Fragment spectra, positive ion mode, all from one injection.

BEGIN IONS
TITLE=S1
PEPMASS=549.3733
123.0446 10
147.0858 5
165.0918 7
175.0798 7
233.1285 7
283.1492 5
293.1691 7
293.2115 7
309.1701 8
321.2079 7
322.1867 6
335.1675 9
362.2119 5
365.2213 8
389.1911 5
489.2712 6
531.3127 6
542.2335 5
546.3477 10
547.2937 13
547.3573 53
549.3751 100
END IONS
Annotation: Fragments with one fitting formula: 123.0446 C7H7O2+. It comes off at 318 s.

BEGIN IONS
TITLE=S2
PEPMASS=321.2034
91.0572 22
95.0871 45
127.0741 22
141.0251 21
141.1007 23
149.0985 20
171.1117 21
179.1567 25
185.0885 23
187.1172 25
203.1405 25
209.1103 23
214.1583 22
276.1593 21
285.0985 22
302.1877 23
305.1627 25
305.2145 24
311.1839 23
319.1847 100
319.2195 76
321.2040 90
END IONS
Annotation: Unassigned. It comes off at 310 s.

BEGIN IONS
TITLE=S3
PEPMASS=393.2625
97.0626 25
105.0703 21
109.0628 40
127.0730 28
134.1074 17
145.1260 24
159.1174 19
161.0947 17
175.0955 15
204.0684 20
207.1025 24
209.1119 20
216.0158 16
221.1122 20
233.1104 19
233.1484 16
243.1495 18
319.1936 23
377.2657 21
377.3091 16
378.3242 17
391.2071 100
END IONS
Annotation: Fragments with one fitting formula: 159.1174 C12H15+, 105.0703 C8H9+. It comes off at 261 s.

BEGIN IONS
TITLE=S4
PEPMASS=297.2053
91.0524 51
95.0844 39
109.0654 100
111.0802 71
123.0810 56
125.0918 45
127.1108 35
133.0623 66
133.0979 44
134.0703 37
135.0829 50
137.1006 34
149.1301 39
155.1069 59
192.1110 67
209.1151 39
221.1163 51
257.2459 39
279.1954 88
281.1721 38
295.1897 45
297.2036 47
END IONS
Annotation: Ion formula probably C17H29O4+. Much of the strong signal is not assigned to this ion. It comes off at 240 s.

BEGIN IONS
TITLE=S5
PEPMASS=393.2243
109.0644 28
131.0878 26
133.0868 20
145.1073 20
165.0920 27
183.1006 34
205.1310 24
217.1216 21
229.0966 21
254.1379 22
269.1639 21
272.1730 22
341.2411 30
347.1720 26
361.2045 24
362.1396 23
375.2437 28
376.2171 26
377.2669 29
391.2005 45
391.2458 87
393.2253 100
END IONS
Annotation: Fragments with one fitting formula: 165.0920 C10H13O2+, 133.0868 C6H13O3+. It comes off at 272 s.

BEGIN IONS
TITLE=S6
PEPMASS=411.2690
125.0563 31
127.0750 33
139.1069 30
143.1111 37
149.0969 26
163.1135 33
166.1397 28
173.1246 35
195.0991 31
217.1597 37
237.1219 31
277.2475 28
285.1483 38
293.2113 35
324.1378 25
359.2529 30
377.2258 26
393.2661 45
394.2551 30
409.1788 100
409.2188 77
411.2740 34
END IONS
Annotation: Fragments with one fitting formula: 149.0969 C10H13O+. It comes off at 244 s.

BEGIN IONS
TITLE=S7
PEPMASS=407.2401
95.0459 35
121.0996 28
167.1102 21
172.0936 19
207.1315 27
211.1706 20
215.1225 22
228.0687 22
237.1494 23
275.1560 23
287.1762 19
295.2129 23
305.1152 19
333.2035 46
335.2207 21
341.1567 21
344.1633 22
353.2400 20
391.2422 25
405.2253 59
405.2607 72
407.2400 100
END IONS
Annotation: No annotation. It comes off at 292 s.

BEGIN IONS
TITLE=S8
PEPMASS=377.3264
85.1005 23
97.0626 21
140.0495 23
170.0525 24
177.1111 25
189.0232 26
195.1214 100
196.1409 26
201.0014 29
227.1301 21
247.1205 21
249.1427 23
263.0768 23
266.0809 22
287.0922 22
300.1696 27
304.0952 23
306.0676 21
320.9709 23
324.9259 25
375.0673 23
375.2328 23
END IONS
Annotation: Fragments with one fitting formula: 85.1005 C6H13+. It comes off at 78 s.

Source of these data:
Listed for the study as a whole: Homo sapiens, environmental samples
MS platform: maXis
Preparation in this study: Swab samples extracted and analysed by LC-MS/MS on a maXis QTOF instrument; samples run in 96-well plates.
Material: house wall surface
Study: Amazon skin and environmental samples
Accession: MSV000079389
